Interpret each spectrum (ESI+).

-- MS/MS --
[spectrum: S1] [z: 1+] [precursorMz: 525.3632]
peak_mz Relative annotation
59.050 124 C3H7O+
80.871 23
101.060 1000 C5H9O2+
104.107 35
228.153 27
282.034 26
310.927 27
436.810 24
Call: Best ion formula, uncertain: C26H53O10+. Confidence 0.78. Retention time: 525 s.
Candidates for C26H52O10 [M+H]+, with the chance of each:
- CC(=O)OCCCOCCCOCCCOCCCOCCCOCCCOCCCOCCCO 0.20
- CCCCCCCOCCOCCOCCOCCOCCOCCOCCOCCC(=O)OCC 0.06
- other 0.74

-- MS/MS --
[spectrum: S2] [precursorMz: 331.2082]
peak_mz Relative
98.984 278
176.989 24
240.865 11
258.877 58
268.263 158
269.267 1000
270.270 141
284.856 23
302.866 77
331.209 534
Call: Best ion formula, uncertain: C15H32NaO6+. Another ion of the same compound would help confirm this. Much of the strong signal is not assigned to this ion. Retention time: 819 s.

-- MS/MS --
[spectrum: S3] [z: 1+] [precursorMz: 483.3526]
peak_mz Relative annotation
57.034 87 C3H5O+
59.050 1000 C3H7O+
89.060 78 C4H9O2+
99.081 40 C6H11O+
101.060 185 C5H9O2+
115.076 41 C6H11O2+
117.091 217 C6H13O2+
133.086 37
311.258 91
374.760 21
Call: Tentatively PPG (8), CC(O)COC(C)COC(C)COC(C)COC(C)COC(C)COC(C)COC(C)CO (C24H50O9, [M+H]+). Likely class: Organooxygen compounds. Confidence 0.57. Retention time: 984 s.
Candidates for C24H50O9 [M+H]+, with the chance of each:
- PPG (8), CC(O)COC(C)COC(C)COC(C)COC(C)COC(C)COC(C)COC(C)CO 0.57
- other 0.43

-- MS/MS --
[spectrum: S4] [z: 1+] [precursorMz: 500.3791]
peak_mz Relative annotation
57.034 46 C3H5O+
59.050 1000 C3H7O+
101.060 27
117.091 444 C6H13O2+
175.133 41 C9H19O3+
233.176 29
274.952 28
276.950 100
310.016 23
403.906 26
Call: Likely PPG (8), CC(O)COC(C)COC(C)COC(C)COC(C)COC(C)COC(C)COC(C)CO (C24H50O9, [M+NH4]+). Confidence 0.71. Retention time: 640 s.
Candidates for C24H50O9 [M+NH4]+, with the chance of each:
- PPG (8), CC(O)COC(C)COC(C)COC(C)COC(C)COC(C)COC(C)COC(C)CO 0.71
- CC(O)COC(C)COC(C)COC(C)COCC(C)OCC(C)OCC(C)OCC(C)O 0.06
- other 0.23

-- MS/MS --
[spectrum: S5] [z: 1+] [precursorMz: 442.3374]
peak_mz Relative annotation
57.034 56 C3H5O+
59.050 1000 C3H7O+
89.060 57 C4H9O2+ (*COC(C)CO)
98.984 29
115.076 62 C6H11O2+
117.091 341 C6H13O2+
133.086 22
139.016 57
175.133 76 C9H19O3+
258.910 22
Call: Likely PPG (7), CC(O)COC(C)COC(C)COC(C)COC(C)COC(C)COC(C)CO (C21H44O8, [M+NH4]+). Likely class: Organooxygen compounds. Confidence 0.83. Retention time: 743 s.
Candidates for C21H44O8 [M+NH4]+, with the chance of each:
- PPG (7), CC(O)COC(C)COC(C)COC(C)COC(C)COC(C)COC(C)CO 0.83
- CC(O)COCC(C)OCC(C)OCC(C)OCC(C)OCC(C)OCC(C)O 0.03
- other 0.14

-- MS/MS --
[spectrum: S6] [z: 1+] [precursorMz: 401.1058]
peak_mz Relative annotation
127.033 969 C5H7N2S+
168.077 1000 C7H10N3O2+
170.092 123 C7H12N3O2+
181.086 110 C10H13O3+
201.057 262
202.064 486 C7H12N3O2S+ loss of C7H9N3O2S
219.175 115
234.037 292 C7H12N3O2S2+ loss of C7H9N3O2
357.140 620
401.101 555
Call: Best ion formula, uncertain: C14H21N6O4S2+. Confidence 0.54. Retention time: 797 s.
Candidates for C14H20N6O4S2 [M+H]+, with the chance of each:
- ovothiol A disulfide, Cn1cnc(SSc2ncn(C)c2CC(N)C(=O)O)c1CC(N)C(=O)O 0.45
- other 0.55

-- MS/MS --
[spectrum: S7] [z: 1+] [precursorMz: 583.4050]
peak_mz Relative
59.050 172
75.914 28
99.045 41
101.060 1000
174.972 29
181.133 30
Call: Tentative formulas, best first: C29H59O11+ (score 0.53, explains 57%). Top candidate: [M+H]+ of C29H58O11. If C29H59O11+: assigned ions: 101.060 C5H9O2+, 99.045 C5H7O2+, 59.050 C3H7O+. Retention time: 642 s.

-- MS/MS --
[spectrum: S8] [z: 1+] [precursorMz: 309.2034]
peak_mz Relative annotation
57.034 51 C3H5O+
59.050 380 C3H7O+
69.070 55 C5H9+
81.070 55 C6H9+
95.086 86 C7H11+
109.101 48 C8H13+
117.091 52 C6H13O2+ loss of C10H17NaO2
181.086 55
221.151 62
309.204 1000 C16H30NaO4+ (precursor)
Call: C16H30NaO4+; most likely C16H30O4 as [M+Na]+. No structure assigned. Confidence 0.81. Retention time: 849 s.
Candidates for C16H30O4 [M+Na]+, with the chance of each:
- 3-butanoyloxydodecanoic acid, CCCCCCCCCC(CC(=O)O)OC(=O)CCC 0.15
- CCCCCCCCCCC(OC(=O)CCC)C(=O)O (in silico) 0.03
- other 0.82

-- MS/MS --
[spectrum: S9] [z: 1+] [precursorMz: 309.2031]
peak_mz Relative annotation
57.034 70 C3H5O+
59.050 559 C3H7O+
67.055 73 C5H7+
69.071 77 C5H9+
81.070 109 C6H9+
95.086 145 C7H11+
109.101 75 C8H13+
117.091 70 C6H13O2+ loss of C10H17NaO2
221.151 72 C12H22NaO2+ loss of C4H8O2
309.204 1000 C16H30NaO4+ (precursor)
Call: C16H30NaO4+; most likely C16H30O4 as [M+Na]+. No structure assigned. Confidence 0.81. Retention time: 916 s.
Candidates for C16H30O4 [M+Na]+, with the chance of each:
- 3-butanoyloxydodecanoic acid, CCCCCCCCCC(CC(=O)O)OC(=O)CCC 0.15
- CCCCCCCCCCC(OC(=O)CCC)C(=O)O (in silico) 0.03
- other 0.82

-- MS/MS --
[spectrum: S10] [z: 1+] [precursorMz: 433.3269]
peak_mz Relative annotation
84.045 200 C4H6NO+
96.045 1000 C5H6NO+
98.984 91
113.071 280 C5H9N2O+
126.055 295 C6H8NO2+
137.071 112 C7H9N2O+
144.065 253 C6H10NO3+
254.248 147 C16H32NO+ loss of C6H13NO5
349.285 65
367.295 455
Call: Best ion formula, uncertain: C22H45N2O6+. Confidence 0.51. Retention time: 666 s.

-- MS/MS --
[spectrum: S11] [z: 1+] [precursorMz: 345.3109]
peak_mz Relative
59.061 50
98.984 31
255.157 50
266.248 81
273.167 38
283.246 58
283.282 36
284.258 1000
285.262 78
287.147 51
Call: Fragments with one fitting formula: 59.061 C2H7N2+. Tentative formulas, best first: C19H41N2O3+ (score 0.43, explains 44%). Retention time: 736 s.

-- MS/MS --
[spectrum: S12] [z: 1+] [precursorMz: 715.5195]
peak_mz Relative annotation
50.990 31
57.034 46 C3H5O+
59.050 1000 C3H7O+
115.076 33
117.091 223 C6H13O2+
140.951 30
166.844 31
175.134 40 C9H19O3+
381.760 36
516.918 44
Call: Likely PPG (12), CC(O)COC(C)COC(C)COC(C)COC(C)COC(C)COC(C)COC(C)COC(C)COC(C)COC(C)COC(C)CO (C36H74O13, [M+H]+). Confidence 0.87. Retention time: 666 s.
Candidates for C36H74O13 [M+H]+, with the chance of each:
- PPG (12), CC(O)COC(C)COC(C)COC(C)COC(C)COC(C)COC(C)COC(C)COC(C)COC(C)COC(C)COC(C)CO 0.87
- other 0.13

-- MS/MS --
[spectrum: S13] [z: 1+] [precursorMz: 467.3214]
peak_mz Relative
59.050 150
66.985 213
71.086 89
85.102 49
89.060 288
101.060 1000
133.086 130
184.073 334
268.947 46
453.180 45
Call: Fragments with one fitting formula: 133.086 C6H13O3+, 101.060 C5H9O2+, 89.060 C4H9O2+, 71.086 C5H11+, 59.050 C3H7O+. Commonly read as 89.060 (polyethylene glycol unit), though other structures fit. Retention time: 885 s.

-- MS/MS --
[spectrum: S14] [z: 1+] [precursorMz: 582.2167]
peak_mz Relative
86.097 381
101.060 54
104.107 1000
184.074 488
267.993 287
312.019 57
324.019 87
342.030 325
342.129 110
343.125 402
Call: Fragments with one fitting formula: 104.107 C5H14NO+, 101.060 C5H9O2+, 86.097 C5H12N+. Commonly read as 104.107 (choline), though other structures fit. Retention time: 864 s.

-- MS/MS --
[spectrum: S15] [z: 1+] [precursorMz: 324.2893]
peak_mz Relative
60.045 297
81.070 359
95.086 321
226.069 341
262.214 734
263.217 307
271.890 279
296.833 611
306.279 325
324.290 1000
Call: Best ion formula, uncertain: C20H38NO2+. Retention time: 903 s.

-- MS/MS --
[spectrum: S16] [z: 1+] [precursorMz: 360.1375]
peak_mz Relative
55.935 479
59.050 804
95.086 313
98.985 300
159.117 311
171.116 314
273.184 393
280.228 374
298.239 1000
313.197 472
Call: Fragments with one fitting formula: 95.086 C7H11+. Retention time: 635 s.

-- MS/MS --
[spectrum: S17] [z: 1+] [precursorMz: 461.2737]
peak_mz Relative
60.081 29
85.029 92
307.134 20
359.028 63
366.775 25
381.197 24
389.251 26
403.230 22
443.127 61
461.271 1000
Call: Reads as siloxane background ion. This scan alone may not settle the call. Confidence 0.92. Retention time: 989 s.

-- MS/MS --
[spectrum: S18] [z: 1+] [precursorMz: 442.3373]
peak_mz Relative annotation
57.034 96 C3H5O+
59.050 1000 C3H7O+
81.070 25
89.060 48 C4H9O2+ (*COC(C)CO)
115.076 55 C6H11O2+
117.091 394 C6H13O2+
133.086 27
139.016 50
175.133 72 C9H19O3+
258.912 25
Call: Likely PPG (7), CC(O)COC(C)COC(C)COC(C)COC(C)COC(C)COC(C)CO (C21H44O8, [M+NH4]+). Likely class: Organooxygen compounds. Confidence 0.83. Retention time: 871 s.
Candidates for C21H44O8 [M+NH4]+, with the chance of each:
- PPG (7), CC(O)COC(C)COC(C)COC(C)COC(C)COC(C)COC(C)CO 0.83
- CC(O)COCC(C)OCC(C)OCC(C)OCC(C)OCC(C)OCC(C)O 0.03
- other 0.14

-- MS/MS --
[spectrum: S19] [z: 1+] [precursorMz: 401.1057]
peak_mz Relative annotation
67.003 159 H3O4+
85.029 641 C4H5O2+
86.032 233
127.033 775 C5H7N2S+
168.077 1000 C7H10N3O2+
201.057 243
202.065 424 C7H12N3O2S+ loss of C7H9N3O2S
234.037 184 C7H12N3O2S2+ loss of C7H9N3O2
357.140 338
401.102 532 C14H21N6O4S2+ (precursor)
Call: Best ion formula, uncertain: C14H21N6O4S2+. Confidence 0.54. Retention time: 831 s.
Candidates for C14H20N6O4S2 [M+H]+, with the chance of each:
- ovothiol A disulfide, Cn1cnc(SSc2ncn(C)c2CC(N)C(=O)O)c1CC(N)C(=O)O 0.45
- other 0.55

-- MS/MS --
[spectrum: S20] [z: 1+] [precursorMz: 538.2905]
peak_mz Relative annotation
67.055 25
81.070 36
86.097 277 C5H12N+
119.086 36
146.982 1000 C2H5NaO4P+
175.149 44 C13H19+
333.242 170 C21H33O3+
355.224 216
479.217 242
480.220 40
Call: C26H46NNaO7P+; most likely C26H46NO7P as [M+Na]+. No structure assigned. Confidence 0.94. Retention time: 789 s.

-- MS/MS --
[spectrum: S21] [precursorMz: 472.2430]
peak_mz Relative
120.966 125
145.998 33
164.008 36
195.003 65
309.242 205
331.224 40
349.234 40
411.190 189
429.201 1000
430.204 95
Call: Ion formula C21H40NNaO7P+; adduct and structure open. Retention time: 918 s.

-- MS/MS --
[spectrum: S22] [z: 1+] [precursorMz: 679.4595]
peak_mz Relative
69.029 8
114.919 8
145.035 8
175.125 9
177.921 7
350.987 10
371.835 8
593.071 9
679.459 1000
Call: Ion formula C33H68NaO12+; adduct and structure open. Another ion of the same compound would help confirm this. Retention time: 619 s.

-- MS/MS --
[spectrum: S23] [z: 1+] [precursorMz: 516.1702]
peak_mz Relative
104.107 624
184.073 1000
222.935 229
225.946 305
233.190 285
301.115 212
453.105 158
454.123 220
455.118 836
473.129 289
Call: Fragments with one fitting formula: 104.107 C5H14NO+. Commonly read as 104.107 (choline), though other structures fit. Retention time: 925 s.

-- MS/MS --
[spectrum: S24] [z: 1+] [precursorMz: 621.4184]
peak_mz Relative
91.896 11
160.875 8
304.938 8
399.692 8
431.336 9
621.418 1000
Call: Ion formula C30H62NaO11+; adduct and structure open. Another ion of the same compound would help confirm this. Retention time: 791 s.

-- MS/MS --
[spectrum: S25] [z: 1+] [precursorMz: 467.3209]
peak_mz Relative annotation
57.034 20
59.050 146 C3H7O+
66.881 92
87.045 21
101.060 1000 C5H9O2+
164.921 23
184.073 21
264.996 33
265.135 22
282.962 24
Call: Best ion formula, uncertain: C23H47O9+. Confidence 0.52. Retention time: 504 s.
Candidates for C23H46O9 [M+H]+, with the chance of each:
- CC(=O)OC(C)COC(C)COC(C)COC(C)COC(C)COC(C)COC(C)CO (in silico) 0.11
- other 0.89

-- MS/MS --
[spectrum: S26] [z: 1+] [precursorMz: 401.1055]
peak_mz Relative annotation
127.032 1000 C5H7N2S+
128.040 131
168.077 912 C7H10N3O2+
170.092 225 C7H12N3O2+
201.056 220
202.064 564 C7H12N3O2S+ loss of C7H9N3O2S
234.037 299 C7H12N3O2S2+ loss of C7H9N3O2
301.126 163 C11H21N6S2+ loss of C3O4
357.140 380
401.102 547 C14H21N6O4S2+ (precursor)
Call: Best ion formula, uncertain: C14H21N6O4S2+. Confidence 0.54. Retention time: 986 s.
Candidates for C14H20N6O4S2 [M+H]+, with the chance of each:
- ovothiol A disulfide, Cn1cnc(SSc2ncn(C)c2CC(N)C(=O)O)c1CC(N)C(=O)O 0.45
- other 0.55

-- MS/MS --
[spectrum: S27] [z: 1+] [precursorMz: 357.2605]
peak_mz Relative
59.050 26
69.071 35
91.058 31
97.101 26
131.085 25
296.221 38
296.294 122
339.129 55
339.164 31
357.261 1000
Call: Fragments with one fitting formula: 131.085 C10H11+, 97.101 C7H13+, 69.071 C5H9+, 59.050 C3H7O+. Retention time: 812 s.

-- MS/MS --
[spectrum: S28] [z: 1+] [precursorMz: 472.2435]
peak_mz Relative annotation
59.050 62 C3H7O+
95.086 31
109.102 34
120.966 776
164.008 720 C2H8NNaO4P+
195.002 30
309.242 1000 C19H33O3+ loss of C2H7NNaO4P
310.246 104
331.224 155
429.201 382
Call: Likely the lipid LPE 16:2 (C21H40NO7P, [M+Na]+). Confidence 0.82. Retention time: 835 s.

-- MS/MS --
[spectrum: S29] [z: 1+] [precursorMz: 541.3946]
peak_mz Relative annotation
57.034 71 C3H5O+
59.050 1000 C3H7O+
67.078 24
67.081 134
89.060 22
99.045 30
101.060 201 C5H9O2+
115.075 22
117.091 286 C6H13O2+
461.255 27
Call: Likely PPG (9), CC(O)COC(C)COC(C)COC(C)COC(C)COC(C)COC(C)COC(C)COC(C)CO (C27H56O10, [M+H]+). Likely class: Organooxygen compounds. Confidence 0.70. Retention time: 902 s.
Candidates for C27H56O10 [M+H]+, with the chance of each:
- PPG (9), CC(O)COC(C)COC(C)COC(C)COC(C)COC(C)COC(C)COC(C)COC(C)CO 0.70
- other 0.30

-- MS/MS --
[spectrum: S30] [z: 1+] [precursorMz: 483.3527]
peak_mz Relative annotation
57.034 85 C3H5O+
59.050 1000 C3H7O+
66.985 18
66.989 58
101.060 175 C5H9O2+
115.076 12
117.091 207 C6H13O2+
311.258 16
365.906 11
374.758 14
Call: Tentatively PPG (8), CC(O)COC(C)COC(C)COC(C)COC(C)COC(C)COC(C)COC(C)CO (C24H50O9, [M+H]+). Likely class: Organooxygen compounds. Confidence 0.58. Retention time: 540 s.
Candidates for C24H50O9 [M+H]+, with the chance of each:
- PPG (8), CC(O)COC(C)COC(C)COC(C)COC(C)COC(C)COC(C)COC(C)CO 0.58
- other 0.42

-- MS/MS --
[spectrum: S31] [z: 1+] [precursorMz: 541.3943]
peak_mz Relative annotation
57.034 104 C3H5O+
59.050 1000 C3H7O+
99.045 22
101.060 198 C5H9O2+
104.107 104
115.075 26
117.091 175 C6H13O2+
175.132 21
461.256 34
482.228 34
Call: Likely PPG (9), CC(O)COC(C)COC(C)COC(C)COC(C)COC(C)COC(C)COC(C)COC(C)CO (C27H56O10, [M+H]+). Likely class: Organooxygen compounds. Confidence 0.71. Retention time: 867 s.
Candidates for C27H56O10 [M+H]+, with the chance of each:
- PPG (9), CC(O)COC(C)COC(C)COC(C)COC(C)COC(C)COC(C)COC(C)COC(C)CO 0.71
- other 0.29

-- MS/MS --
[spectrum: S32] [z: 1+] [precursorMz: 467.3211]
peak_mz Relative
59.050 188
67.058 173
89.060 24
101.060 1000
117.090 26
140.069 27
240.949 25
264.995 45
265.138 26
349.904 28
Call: Fragments with one fitting formula: 101.060 C5H9O2+. Tentative formulas, best first: C23H47O9+ (score 0.17, explains 32%). Retention time: 587 s.

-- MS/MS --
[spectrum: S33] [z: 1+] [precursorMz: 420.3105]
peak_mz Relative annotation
60.082 288 C3H10N+
67.055 118 C5H7+
81.070 161 C6H9+
85.029 1000 C4H5O2+
93.070 123 C7H9+
95.086 131 C7H11+
121.101 80 C9H13+
144.102 94 C7H14NO2+
157.050 80 C7H9O4+
420.311 489 C25H42NO4+ (precursor)
Call: Ion formula C25H42NO4+; adduct and structure open. Likely class: Fatty Acyls. Confidence 1.00. Retention time: 646 s.

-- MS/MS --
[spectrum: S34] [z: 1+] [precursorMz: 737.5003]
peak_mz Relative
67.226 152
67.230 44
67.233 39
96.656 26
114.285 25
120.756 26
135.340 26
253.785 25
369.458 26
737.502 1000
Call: Best ion formula, uncertain: C36H74NaO13+. Another ion of the same compound would help confirm this. Retention time: 916 s.

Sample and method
Source: Bathymodiolus childressi
MS platform: Q Exactive
Preparation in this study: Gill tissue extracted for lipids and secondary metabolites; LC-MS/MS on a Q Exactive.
Sample: material: gill tissue
Project: Bathymodiolus comp
Keywords: metabolomics
MassIVE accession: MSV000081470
